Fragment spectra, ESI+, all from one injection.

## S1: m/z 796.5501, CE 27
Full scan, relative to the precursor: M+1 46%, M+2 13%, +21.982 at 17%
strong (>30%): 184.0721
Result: C44H79NO9P+; most likely C44H78NO9P as [M+H]+. No structure assigned. RT 7.3 min.
Peak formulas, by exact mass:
- 184.0721 C5H15NO4P+

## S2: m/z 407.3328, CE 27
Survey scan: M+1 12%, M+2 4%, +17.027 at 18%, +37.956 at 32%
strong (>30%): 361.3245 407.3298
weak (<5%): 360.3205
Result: Ion formula C23H45NNaO3+; adduct and structure open. The selected precursor is its M+1 isotope peak. RT 7.6 min.

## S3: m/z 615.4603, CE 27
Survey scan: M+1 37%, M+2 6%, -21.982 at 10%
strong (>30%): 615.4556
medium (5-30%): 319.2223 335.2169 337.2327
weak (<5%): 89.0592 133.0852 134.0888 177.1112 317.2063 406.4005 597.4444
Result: Ion formula probably C36H64NaO6+. RT 7.6 min.
Peak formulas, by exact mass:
- 317.2063 C18H30NaO3+
- 319.2223 C18H32NaO3+
- 335.2169 C18H32NaO4+
- 337.2327 C18H34NaO4+
- 597.4444 C36H62NaO5+
- 615.4556 precursor

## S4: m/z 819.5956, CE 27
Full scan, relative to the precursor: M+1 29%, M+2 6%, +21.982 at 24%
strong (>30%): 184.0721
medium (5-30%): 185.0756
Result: Likely the lipid PC 36:2;O2 (C44H84NO10P, [M+H]+). The selected precursor is its M+1 isotope peak. RT 7.6 min.

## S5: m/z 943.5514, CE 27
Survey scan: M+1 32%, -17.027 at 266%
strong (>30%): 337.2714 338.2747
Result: Ion formula probably C47H75N8O12+. This spectrum alone may not be enough to confirm it. RT 7.7 min.
Peak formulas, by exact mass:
- 337.2714 C21H37O3+
- 338.2747 C14H36N5O4+

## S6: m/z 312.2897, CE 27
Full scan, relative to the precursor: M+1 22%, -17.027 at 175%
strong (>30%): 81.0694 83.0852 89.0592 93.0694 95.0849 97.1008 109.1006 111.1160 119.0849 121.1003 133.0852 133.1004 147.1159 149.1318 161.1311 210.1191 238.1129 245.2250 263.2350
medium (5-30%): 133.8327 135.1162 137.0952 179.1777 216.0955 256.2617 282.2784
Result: Ion formula probably C19H38NO2+. RT 7.8 min.
Peak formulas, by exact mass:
- 81.0694 C6H9+
- 83.0852 C6H11+
- 93.0694 C7H9+
- 95.0849 C7H11+
- 97.1008 C7H13+
- 109.1006 C8H13+
- 111.1160 C8H15+
- 119.0849 C9H11+
- 121.1003 C9H13+
- 133.1004 C10H13+
- 135.1162 C10H15+
- 137.0952 C9H13O+
- 147.1159 C11H15+
- 149.1318 C11H17+
- 161.1311 C12H17+
- 179.1777 C13H23+
- 245.2250 C18H29+
- 256.2617 C16H34NO+
- 263.2350 C18H31O+
- 282.2784 C18H36NO+

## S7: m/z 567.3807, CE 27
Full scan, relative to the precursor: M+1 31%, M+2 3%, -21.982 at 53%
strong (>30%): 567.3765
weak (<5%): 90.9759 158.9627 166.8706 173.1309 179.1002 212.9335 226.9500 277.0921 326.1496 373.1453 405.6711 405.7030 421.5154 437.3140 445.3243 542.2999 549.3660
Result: Ion formula C29H56N2NaO5S+; adduct and structure open. This ion alone may not settle the call. RT 8.0 min.

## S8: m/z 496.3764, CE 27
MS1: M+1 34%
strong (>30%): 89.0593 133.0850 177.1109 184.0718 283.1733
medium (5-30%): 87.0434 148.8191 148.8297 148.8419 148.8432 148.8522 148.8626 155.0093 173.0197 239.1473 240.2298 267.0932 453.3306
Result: Tentatively the lipid LPE O-20:0 (C25H54NO6P, [M+H]+). RT 8.0 min.
Peak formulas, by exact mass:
- 87.0434 C4H7O2+
- 155.0093 C3H8O5P+
- 173.0197 C3H10O6P+
- 184.0718 C5H15NO4P+
- 453.3306 C23H50O6P+

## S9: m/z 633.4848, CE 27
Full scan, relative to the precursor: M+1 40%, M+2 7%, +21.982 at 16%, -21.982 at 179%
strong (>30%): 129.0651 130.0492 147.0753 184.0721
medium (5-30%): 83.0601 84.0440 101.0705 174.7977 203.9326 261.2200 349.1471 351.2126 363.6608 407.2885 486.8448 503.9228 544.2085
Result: Small ions: 147.0753 C5H11N2O3+, 130.0492 C5H8NO3+, 129.0651 C5H9N2O2+, 101.0705 C4H9N2O+, 84.0440 C4H6NO+, 83.0601 C4H7N2+. Commonly read as 84.0440 (glutamate or glutamine fragment), though other structures fit. RT 8.1 min.

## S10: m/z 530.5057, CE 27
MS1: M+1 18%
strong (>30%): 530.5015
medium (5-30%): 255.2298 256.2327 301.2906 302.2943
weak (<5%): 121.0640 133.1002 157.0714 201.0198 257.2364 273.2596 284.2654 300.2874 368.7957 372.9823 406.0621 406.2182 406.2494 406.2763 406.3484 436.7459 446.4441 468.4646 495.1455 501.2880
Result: Ion formula probably C32H66NO4+. The selected precursor is its M+2 isotope peak. RT 8.2 min.

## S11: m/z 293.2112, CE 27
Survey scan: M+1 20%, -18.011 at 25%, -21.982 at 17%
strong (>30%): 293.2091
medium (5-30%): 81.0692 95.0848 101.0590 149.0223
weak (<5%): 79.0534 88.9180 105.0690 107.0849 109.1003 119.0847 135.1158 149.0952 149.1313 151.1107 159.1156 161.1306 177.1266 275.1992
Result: Ion formula C18H29O3+; adduct and structure open. RT 8.2 min.
Peak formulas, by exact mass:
- 79.0534 C6H7+
- 81.0692 C6H9+
- 95.0848 C7H11+
- 101.0590 C5H9O2+
- 105.0690 C8H9+
- 107.0849 C8H11+
- 109.1003 C8H13+
- 119.0847 C9H11+
- 135.1158 C10H15+
- 149.0952 C10H13O+
- 149.1313 C11H17+
- 151.1107 C10H15O+
- 159.1156 C12H15+
- 177.1266 C12H17O+
- 275.1992 C18H27O2+
- 293.2091 precursor

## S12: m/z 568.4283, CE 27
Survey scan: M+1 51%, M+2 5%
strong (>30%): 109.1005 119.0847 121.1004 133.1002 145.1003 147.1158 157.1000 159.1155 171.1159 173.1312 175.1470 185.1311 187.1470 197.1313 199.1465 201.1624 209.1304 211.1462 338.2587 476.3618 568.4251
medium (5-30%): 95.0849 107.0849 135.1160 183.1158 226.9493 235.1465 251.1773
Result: Small ions: 173.1312 C13H17+, 171.1159 C13H15+, 159.1155 C12H15+, 157.1000 C12H13+, 147.1158 C11H15+, 145.1003 C11H13+, 135.1160 C10H15+, 133.1002 C10H13+, 121.1004 C9H13+, 119.0847 C9H11+, 109.1005 C8H13+, 107.0849 C8H11+, 95.0849 C7H11+. Candidate ion formulas, none certain: C36H59NO2P+ (95% of fragment height). RT 8.3 min.

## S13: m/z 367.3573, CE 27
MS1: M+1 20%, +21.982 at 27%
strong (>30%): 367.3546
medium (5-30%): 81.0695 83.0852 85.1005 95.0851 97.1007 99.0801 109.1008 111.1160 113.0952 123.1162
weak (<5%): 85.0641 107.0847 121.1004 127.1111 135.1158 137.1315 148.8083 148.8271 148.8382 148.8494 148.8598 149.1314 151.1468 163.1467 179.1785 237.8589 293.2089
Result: C24H47O2+; most likely C24H46O2 as [M+H]+. No structure assigned. RT 8.3 min.
Peak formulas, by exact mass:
- 81.0695 C6H9+
- 83.0852 C6H11+
- 85.0641 C5H9O+
- 85.1005 C6H13+
- 95.0851 C7H11+
- 97.1007 C7H13+
- 99.0801 C6H11O+
- 107.0847 C8H11+
- 109.1008 C8H13+
- 111.1160 C8H15+
- 113.0952 C7H13O+
- 121.1004 C9H13+
- 123.1162 C9H15+
- 127.1111 C8H15O+
- 135.1158 C10H15+
- 137.1315 C10H17+
- 149.1314 C11H17+
- 151.1468 C11H19+
- 163.1467 C12H19+
- 179.1785 C13H23+
- 367.3546 precursor

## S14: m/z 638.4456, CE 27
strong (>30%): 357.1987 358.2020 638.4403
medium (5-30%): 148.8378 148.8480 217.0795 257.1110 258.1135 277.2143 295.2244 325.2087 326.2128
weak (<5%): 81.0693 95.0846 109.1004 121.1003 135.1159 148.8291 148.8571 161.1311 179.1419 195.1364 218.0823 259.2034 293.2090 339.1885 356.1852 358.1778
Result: Ion formula probably C30H65NNaO11+. This ion alone may not settle the call. The spectrum may be mixed. RT 8.5 min.

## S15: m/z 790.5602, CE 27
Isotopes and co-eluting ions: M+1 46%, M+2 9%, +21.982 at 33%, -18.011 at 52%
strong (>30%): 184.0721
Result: Ion formula probably C42H81NO10P+. RT 8.5 min.
Peak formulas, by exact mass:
- 184.0721 C5H15NO4P+

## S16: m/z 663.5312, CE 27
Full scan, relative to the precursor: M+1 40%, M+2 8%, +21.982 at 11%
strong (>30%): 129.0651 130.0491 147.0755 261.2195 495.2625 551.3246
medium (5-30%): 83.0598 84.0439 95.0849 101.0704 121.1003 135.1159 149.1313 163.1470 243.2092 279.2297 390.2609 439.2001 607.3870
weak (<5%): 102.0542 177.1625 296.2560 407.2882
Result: C39H71N2O6+; most likely C39H70N2O6 as [M+H]+. No structure assigned. This scan alone may not settle the call. RT 8.5 min.
Structure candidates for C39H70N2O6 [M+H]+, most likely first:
- 15% CCCCCC=CCC=CC(CCCCCCC(=O)NC(CCC(N)=O)C(=O)O)OC(=O)CCCCCCCCCCCCCCC (in silico)
- 85% none of these
Peak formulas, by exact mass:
- 83.0598 C4H7N2+
- 84.0439 C4H6NO+
- 95.0849 C7H11+
- 101.0704 C4H9N2O+
- 102.0542 C4H8NO2+
- 121.1003 C9H13+
- 129.0651 C5H9N2O2+
- 130.0491 C5H8NO3+
- 135.1159 C10H15+
- 147.0755 C5H11N2O3+
- 149.1313 C11H17+
- 163.1470 C12H19+
- 177.1625 C13H21+
- 243.2092 C18H27+
- 261.2195 C18H29O+
- 279.2297 C18H31O2+
- 296.2560 C18H34NO2+
- 390.2609 C23H36NO4+
- 407.2882 C23H39N2O4+

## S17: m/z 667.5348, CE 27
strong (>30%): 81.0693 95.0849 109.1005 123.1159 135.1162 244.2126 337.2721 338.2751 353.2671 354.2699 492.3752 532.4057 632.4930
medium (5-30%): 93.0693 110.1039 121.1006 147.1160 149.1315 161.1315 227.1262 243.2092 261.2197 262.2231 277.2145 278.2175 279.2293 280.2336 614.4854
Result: Ion formula probably C39H72NO7+. The selected precursor is its M+1 isotope peak. RT 8.6 min.

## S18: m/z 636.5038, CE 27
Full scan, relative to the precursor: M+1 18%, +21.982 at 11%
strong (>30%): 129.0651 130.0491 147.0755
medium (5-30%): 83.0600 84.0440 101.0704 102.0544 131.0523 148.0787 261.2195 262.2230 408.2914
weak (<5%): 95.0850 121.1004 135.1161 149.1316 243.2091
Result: C37H67N2O6+; most likely C37H66N2O6 as [M+H]+. No structure assigned. The selected precursor is its M+1 isotope peak. RT 8.7 min.

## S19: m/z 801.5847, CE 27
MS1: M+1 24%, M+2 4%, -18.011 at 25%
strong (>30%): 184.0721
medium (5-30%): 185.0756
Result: Ion formula probably C44H83NO9P+. The selected precursor is its M+1 isotope peak. RT 8.8 min.

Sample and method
Organism: Helicoverpa armigera
Mass spectrometer: Thermo Fusion Tribrid Orbitrap
Study design: Helicoverpa armigera larvae were fed an artificial diet with or without a recombinant Capsicum annuum protease inhibitor (rCanPI-7). Whole larvae were sampled at early, mid and late response times for lipidomics to study metabolic and lipid adaptation to dietary protease inhibitor stress.
This injection: method: positive mode; material: whole larvae; medium: artificial diet; treatment: artificial diet (control); time: mid response (12-24 h)
Project: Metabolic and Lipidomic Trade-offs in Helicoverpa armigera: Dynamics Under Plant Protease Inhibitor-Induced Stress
